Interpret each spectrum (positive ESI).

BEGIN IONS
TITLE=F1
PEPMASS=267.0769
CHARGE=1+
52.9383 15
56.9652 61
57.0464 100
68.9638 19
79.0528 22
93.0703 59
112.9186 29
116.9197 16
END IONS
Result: Ion formula probably C15H11N2O3+. A better scan would help confirm this. Much of the strong signal is not assigned to this ion. RT 24 s.

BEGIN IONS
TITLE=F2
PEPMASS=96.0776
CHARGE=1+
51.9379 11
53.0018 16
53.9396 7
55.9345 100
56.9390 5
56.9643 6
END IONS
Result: Likely inorganic or metal-containing ion. A better scan would help confirm this. RT 25 s.

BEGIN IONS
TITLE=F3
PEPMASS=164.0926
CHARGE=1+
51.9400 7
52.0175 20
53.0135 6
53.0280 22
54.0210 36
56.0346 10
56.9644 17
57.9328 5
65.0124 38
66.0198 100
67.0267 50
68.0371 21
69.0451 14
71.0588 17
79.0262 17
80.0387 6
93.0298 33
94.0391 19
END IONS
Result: [M+H]+ of C7H9N5, probably 6-dimethylaminopurine, CN(C)c1ncnc2nc[nH]c12. RT 31 s.
Peak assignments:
52.0175 = C3H2N+
53.0135 = C2HN2+
65.0124 = C3HN2+
69.0451 = C3H5N2+
71.0588 = C3H7N2+
94.0391 = C4H4N3+
Possible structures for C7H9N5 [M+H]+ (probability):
6-dimethylaminopurine, CN(C)c1ncnc2nc[nH]c12 86%
something else 14%

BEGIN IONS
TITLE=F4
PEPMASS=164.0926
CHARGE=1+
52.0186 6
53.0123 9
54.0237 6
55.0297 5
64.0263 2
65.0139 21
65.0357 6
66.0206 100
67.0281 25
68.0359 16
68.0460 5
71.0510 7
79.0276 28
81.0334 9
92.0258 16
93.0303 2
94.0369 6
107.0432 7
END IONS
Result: [M+H]+ of C7H9N5, probably 6-dimethylaminopurine, CN(C)c1ncnc2nc[nH]c12. RT 32 s.
Peak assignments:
52.0186 = C3H2N+
53.0123 = C2HN2+
55.0297 = C2H3N2+
65.0139 = C3HN2+
67.0281 = C3H3N2+
79.0276 = C4H3N2+
Possible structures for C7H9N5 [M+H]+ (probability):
6-dimethylaminopurine, CN(C)c1ncnc2nc[nH]c12 86%
something else 14%

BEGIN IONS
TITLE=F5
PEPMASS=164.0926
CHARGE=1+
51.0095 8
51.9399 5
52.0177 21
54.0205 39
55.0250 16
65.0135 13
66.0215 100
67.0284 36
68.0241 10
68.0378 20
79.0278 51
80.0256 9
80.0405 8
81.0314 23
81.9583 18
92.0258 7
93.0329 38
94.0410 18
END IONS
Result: [M+H]+ of C7H9N5, probably 6-dimethylaminopurine, CN(C)c1ncnc2nc[nH]c12. RT 33 s.
Peak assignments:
52.0177 = C3H2N+
65.0135 = C3HN2+
67.0284 = C3H3N2+
79.0278 = C4H3N2+
80.0256 = C3H2N3+
94.0410 = C4H4N3+
Possible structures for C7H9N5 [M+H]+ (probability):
6-dimethylaminopurine, CN(C)c1ncnc2nc[nH]c12 84%
something else 16%

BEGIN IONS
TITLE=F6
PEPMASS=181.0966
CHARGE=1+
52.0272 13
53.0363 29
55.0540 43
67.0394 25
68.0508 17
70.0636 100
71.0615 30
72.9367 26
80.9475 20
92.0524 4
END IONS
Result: Ion formula probably C9H13N2O2+. RT 38 s.
Peak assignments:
55.0540 = C4H7+
68.0508 = C4H6N+
70.0636 = C4H8N+
71.0615 = C3H7N2+

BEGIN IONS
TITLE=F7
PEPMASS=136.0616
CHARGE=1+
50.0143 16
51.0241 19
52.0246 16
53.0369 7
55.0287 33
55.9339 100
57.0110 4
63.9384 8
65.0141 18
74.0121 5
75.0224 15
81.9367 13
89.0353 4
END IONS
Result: Composition C5H6N5+; not identified further. A better scan would help confirm this. Much of the strong signal is not assigned to this ion. RT 38 s.

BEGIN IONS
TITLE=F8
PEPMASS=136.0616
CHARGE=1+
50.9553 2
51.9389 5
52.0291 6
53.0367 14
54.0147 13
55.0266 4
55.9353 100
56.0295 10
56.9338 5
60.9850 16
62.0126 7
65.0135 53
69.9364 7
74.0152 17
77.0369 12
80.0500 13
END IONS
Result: Ion formula probably C5H6N5+. Much of the strong signal is not assigned to this ion. RT 39 s.

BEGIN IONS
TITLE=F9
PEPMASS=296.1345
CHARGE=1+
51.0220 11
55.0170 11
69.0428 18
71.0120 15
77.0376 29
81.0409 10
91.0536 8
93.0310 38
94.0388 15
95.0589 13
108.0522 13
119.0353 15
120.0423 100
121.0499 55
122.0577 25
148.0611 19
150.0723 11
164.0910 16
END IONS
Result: [M+H]+ of C12H17N5O4, probably N6,N6-Dimethyladenosine, CN(C)c1ncnc2c1ncn2C1OC(CO)C(O)C1O. RT 41 s.
Peak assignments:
51.0220 = C4H3+
55.0170 = C3H3O+
71.0120 = C3H3O2+
77.0376 = C6H5+
91.0536 = C7H7+
94.0388 = C4H4N3+
95.0589 = C5H7N2+
119.0353 = C5H3N4+
Possible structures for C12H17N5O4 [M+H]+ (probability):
N6,N6-Dimethyladenosine, CN(C)c1ncnc2c1ncn2C1OC(CO)C(O)C1O 74%
something else 26%

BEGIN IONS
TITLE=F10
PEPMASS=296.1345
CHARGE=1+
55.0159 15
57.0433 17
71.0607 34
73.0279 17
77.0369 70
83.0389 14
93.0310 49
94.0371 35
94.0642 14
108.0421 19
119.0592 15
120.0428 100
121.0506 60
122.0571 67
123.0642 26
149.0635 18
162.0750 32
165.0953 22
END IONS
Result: [M+H]+ of C12H17N5O4, probably N6,N6-Dimethyladenosine, CN(C)c1ncnc2c1ncn2C1OC(CO)C(O)C1O. A better scan would help confirm this. RT 42 s.
Peak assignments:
57.0433 = C2H5N2+
71.0607 = C3H7N2+
73.0279 = C3H5O2+
77.0369 = C6H5+
94.0642 = C6H8N+
119.0592 = C7H7N2+
123.0642 = C4H11O4+
162.0750 = C6H12NO4+
Possible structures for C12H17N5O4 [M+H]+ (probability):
N6,N6-Dimethyladenosine, CN(C)c1ncnc2c1ncn2C1OC(CO)C(O)C1O 74%
something else 26%

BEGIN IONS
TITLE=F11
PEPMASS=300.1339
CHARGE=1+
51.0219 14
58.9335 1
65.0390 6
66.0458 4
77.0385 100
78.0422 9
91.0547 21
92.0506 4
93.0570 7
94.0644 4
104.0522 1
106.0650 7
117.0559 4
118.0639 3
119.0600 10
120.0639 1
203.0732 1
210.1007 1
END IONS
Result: C16H18N3O3+; most likely C16H17N3O3 as [M+H]+. No structure assigned. RT 43 s.
Peak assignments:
51.0219 = C4H3+
65.0390 = C5H5+
77.0385 = C6H5+
91.0547 = C7H7+
94.0644 = C6H8N+
106.0650 = C7H8N+
119.0600 = C7H7N2+

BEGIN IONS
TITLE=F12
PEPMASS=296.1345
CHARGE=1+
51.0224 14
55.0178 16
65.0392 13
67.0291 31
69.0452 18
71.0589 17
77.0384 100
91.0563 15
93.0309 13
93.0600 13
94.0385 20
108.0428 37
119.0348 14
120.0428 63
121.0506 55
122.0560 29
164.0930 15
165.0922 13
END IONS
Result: Tentatively N6,N6-Dimethyladenosine, CN(C)c1ncnc2c1ncn2C1OC(CO)C(O)C1O (C12H17N5O4, [M+H]+). Likely class: Purine nucleosides. RT 43 s.
Peak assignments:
51.0224 = C4H3+
55.0178 = C3H3O+
65.0392 = C5H5+
67.0291 = C3H3N2+
69.0452 = C3H5N2+
71.0589 = C3H7N2+
77.0384 = C6H5+
94.0385 = C4H4N3+
164.0930 = C7H10N5+
Possible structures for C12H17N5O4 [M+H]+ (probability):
N6,N6-Dimethyladenosine, CN(C)c1ncnc2c1ncn2C1OC(CO)C(O)C1O 50%
something else 50%

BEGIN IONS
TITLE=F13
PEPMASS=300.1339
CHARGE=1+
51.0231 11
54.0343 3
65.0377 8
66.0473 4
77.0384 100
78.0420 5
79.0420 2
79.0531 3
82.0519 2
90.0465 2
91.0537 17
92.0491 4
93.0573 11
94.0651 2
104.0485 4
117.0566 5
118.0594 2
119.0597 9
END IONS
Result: C16H18N3O3+; most likely C16H17N3O3 as [M+H]+. No structure assigned. RT 43 s.
Peak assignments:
51.0231 = C4H3+
65.0377 = C5H5+
77.0384 = C6H5+
91.0537 = C7H7+
92.0491 = C6H6N+
119.0597 = C7H7N2+

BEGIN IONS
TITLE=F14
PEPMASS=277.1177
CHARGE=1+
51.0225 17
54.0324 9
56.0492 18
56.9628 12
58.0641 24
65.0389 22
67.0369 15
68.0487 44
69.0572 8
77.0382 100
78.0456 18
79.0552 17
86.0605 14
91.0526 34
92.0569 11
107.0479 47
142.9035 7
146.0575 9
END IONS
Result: Tentatively cyclo(3-Hydroxy-Pro-Tyr), O=C1NC(Cc2ccc(O)cc2)C(=O)N2CC(O)CC12 or a related isomer (C14H16N2O4, [M+H]+). RT 44 s.
Peak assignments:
51.0225 = C4H3+
54.0324 = C3H4N+
56.0492 = C3H6N+
58.0641 = C3H8N+
65.0389 = C5H5+
68.0487 = C4H6N+
77.0382 = C6H5+
79.0552 = C6H7+
86.0605 = C4H8NO+
91.0526 = C7H7+
107.0479 = C7H7O+
Possible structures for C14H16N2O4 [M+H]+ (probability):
cyclo(3-Hydroxy-Pro-Tyr), O=C1NC(Cc2ccc(O)cc2)C(=O)N2CC(O)CC12 61%
something else 39%

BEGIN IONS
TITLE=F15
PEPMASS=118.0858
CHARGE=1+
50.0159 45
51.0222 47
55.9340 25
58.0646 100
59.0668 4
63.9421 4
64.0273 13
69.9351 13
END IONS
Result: Ion formula probably C5H12NO2+. RT 44 s.
Peak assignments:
51.0222 = C4H3+
58.0646 = C3H8N+

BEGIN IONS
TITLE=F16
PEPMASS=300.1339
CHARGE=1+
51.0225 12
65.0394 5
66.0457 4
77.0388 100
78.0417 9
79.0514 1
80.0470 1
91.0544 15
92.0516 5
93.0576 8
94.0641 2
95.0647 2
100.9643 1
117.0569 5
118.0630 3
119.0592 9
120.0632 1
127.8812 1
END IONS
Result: C16H18N3O3+; most likely C16H17N3O3 as [M+H]+. No structure assigned. RT 45 s.
Peak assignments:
51.0225 = C4H3+
65.0394 = C5H5+
77.0388 = C6H5+
91.0544 = C7H7+
119.0592 = C7H7N2+

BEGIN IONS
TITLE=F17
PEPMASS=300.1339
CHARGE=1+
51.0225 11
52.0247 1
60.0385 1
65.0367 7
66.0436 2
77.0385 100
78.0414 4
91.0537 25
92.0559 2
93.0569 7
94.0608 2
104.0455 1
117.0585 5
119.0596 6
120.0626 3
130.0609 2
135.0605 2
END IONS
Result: C16H18N3O3+; most likely C16H17N3O3 as [M+H]+. No structure assigned. RT 46 s.
Peak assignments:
51.0225 = C4H3+
65.0367 = C5H5+
77.0385 = C6H5+
91.0537 = C7H7+
119.0596 = C7H7N2+

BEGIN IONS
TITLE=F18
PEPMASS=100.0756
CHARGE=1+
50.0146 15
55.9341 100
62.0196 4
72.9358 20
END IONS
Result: Ion formula probably C5H10NO+. Much of the strong signal is not assigned to this ion. RT 46 s.

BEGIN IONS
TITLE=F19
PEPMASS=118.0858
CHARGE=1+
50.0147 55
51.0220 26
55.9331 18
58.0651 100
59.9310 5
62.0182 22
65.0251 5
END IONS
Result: Ion formula probably C5H12NO2+. A better scan would help confirm this. RT 46 s.
Peak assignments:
51.0220 = C4H3+
58.0651 = C3H8N+

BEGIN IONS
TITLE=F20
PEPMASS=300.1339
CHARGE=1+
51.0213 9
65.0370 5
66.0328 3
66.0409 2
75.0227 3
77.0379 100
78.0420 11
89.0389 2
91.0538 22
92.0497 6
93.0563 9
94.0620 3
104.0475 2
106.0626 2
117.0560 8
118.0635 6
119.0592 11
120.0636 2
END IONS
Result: C16H18N3O3+; most likely C16H17N3O3 as [M+H]+. No structure assigned. RT 46 s.
Peak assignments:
51.0213 = C4H3+
65.0370 = C5H5+
77.0379 = C6H5+
91.0538 = C7H7+
92.0497 = C6H6N+
118.0635 = C8H8N+
119.0592 = C7H7N2+

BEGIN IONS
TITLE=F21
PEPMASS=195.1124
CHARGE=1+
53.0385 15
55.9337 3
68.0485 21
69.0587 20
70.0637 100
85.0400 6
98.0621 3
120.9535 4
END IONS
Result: Likely O=C1C2CCCN2C(=O)C2CCCN12 or a close isomer (C10H14N2O2, [M+H]+). Likely class: Carboxylic acids and derivatives. RT 51 s.
Peak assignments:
53.0385 = C4H5+
68.0485 = C4H6N+
70.0637 = C4H8N+
85.0400 = C3H5N2O+
Possible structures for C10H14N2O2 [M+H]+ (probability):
O=C1C2CCCN2C(=O)C2CCCN12 73%
C=CCC1NC(=O)C2CCCN2C1=O 5%
something else 22%

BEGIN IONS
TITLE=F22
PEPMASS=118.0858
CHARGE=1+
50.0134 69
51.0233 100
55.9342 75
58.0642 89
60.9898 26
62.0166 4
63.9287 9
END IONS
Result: Ion formula probably C5H12NO2+. RT 51 s.
Peak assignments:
51.0233 = C4H3+
58.0642 = C3H8N+

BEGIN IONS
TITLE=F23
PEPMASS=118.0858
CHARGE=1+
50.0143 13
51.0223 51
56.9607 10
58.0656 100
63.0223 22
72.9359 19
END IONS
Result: Composition C5H12NO2+; not identified further. A better scan would help confirm this. RT 51 s.
Peak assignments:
51.0223 = C4H3+
58.0656 = C3H8N+

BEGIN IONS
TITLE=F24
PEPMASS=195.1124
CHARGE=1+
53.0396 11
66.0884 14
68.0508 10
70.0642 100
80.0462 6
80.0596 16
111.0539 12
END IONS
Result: Likely O=C1C2CCCN2C(=O)C2CCCN12 or a close isomer (C10H14N2O2, [M+H]+). RT 52 s.
Peak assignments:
53.0396 = C4H5+
68.0508 = C4H6N+
70.0642 = C4H8N+
111.0539 = C5H7N2O+
Possible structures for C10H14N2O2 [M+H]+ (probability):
O=C1C2CCCN2C(=O)C2CCCN12 71%
C=CCC1NC(=O)C2CCCN2C1=O 5%
something else 24%

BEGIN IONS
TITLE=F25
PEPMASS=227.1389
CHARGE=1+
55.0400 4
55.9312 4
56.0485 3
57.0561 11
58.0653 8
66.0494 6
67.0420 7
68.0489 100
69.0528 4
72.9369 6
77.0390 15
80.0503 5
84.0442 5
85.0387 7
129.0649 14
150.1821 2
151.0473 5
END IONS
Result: C11H19N2O3+; most likely C11H18N2O3 as [M+H]+. No structure assigned. RT 53 s.
Peak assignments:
58.0653 = C3H8N+
68.0489 = C4H6N+
77.0390 = C6H5+
80.0503 = C5H6N+
84.0442 = C4H6NO+
85.0387 = C3H5N2O+
129.0649 = C5H9N2O2+

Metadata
Source: Antarctic bacteria
MS platform: Agilent QTOF
Preparation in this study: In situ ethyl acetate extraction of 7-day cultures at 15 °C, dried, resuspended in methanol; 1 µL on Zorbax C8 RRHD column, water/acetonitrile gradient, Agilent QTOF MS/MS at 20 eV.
This injection: medium: CGA
Data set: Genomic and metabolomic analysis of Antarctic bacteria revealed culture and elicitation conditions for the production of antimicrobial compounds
